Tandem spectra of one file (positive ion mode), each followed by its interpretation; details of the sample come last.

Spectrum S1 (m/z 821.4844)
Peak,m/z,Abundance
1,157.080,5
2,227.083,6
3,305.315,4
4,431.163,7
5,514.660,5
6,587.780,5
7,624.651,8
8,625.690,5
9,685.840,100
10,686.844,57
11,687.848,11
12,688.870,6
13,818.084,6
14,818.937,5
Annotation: Ion formula probably C46H70NaO11+. Another ion of the same compound would help confirm this. Some main peaks are unassigned, so the spectrum may be mixed. It comes off at 733 s.

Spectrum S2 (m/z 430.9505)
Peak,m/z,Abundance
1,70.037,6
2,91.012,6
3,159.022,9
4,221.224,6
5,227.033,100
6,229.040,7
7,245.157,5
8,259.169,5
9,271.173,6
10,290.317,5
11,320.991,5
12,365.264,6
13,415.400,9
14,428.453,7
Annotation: Likely inorganic or metal-containing ion. This scan alone may not settle the call. (p = 0.65). It comes off at 691 s.

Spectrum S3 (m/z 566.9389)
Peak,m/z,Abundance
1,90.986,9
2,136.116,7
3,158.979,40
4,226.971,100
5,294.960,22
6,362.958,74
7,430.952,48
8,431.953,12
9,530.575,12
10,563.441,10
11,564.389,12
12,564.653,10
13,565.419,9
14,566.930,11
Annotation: Likely inorganic or metal-containing ion. This scan alone may not settle the call. (p = 0.63). It comes off at 751 s.

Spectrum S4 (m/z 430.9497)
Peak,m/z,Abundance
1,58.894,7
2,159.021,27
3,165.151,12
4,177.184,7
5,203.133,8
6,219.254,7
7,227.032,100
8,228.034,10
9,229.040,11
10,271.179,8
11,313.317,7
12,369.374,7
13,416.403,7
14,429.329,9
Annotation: Likely inorganic or metal-containing ion. This scan alone may not settle the call. (p = 0.54). It comes off at 692 s.

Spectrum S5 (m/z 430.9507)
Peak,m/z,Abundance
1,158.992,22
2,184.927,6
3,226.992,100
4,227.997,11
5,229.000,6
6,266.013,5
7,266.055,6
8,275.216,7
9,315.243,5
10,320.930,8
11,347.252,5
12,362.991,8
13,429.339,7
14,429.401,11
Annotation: Likely inorganic or metal-containing ion. This scan alone may not settle the call. (p = 0.65). It comes off at 722 s.

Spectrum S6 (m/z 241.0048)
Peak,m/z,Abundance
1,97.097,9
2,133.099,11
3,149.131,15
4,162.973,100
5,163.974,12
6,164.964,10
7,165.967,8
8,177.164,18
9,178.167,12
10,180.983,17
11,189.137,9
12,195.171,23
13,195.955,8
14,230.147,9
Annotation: Ion formula probably C8H11Cl2O4+. This scan alone may not settle the call. Some main peaks are unassigned, so the spectrum may be mixed. It comes off at 63 s.

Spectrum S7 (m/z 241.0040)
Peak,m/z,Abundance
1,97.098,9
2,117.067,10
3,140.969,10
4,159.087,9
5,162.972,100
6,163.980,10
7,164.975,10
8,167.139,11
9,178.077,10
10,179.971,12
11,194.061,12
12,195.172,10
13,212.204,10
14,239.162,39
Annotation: Likely inorganic or metal-containing ion. This scan alone may not settle the call. (p = 0.69). It comes off at 225 s.

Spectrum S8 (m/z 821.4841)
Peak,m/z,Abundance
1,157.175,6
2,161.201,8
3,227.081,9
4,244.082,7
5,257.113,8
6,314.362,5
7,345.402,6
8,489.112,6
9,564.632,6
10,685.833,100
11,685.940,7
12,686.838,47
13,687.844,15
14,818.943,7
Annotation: Ion formula probably C46H70NaO11+. Another ion of the same compound would help confirm this. Some main peaks are unassigned, so the spectrum may be mixed. It comes off at 735 s.

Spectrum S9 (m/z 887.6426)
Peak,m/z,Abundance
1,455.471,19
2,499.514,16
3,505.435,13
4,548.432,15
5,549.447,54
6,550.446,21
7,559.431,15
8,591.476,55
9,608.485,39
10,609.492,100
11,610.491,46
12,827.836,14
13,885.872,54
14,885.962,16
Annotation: Ion formula probably C54H88NaO8+. This scan alone may not settle the call. (p = 0.63). It comes off at 672 s.
Annotated peaks: 499.514 C32H67O3+
Candidates for C27H44O4 [2M+Na]+, with the chance of each: Calcitetrol, C=C1C(=CC=C2CCCC3(C)C2CCC3C(C)CCC(O)C(C)(C)O)CC(O)CC1O, p=0.23; C=C1C(=CC=C2CCC(O)C3(C)C2CCC3C(C)CCCC(C)(C)O)CC(O)CC1O, p=0.06; none of these, p=0.71

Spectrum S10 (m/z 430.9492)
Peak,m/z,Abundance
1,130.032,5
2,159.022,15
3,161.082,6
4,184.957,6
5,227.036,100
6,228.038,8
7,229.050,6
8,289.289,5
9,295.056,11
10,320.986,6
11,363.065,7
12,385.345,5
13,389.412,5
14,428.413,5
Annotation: Likely inorganic or metal-containing ion. This scan alone may not settle the call. (p = 0.62). It comes off at 661 s.

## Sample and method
Source: Cyanobacteria
Acquired on: maXis
Preparation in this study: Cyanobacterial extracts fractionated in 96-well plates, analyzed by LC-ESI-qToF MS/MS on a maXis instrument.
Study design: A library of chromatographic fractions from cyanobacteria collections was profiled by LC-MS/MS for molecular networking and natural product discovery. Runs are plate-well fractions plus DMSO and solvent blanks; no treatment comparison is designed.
Method: LC-ESI-qToF MS/MS, maXis
Dataset: Cyanobacteria
Accession: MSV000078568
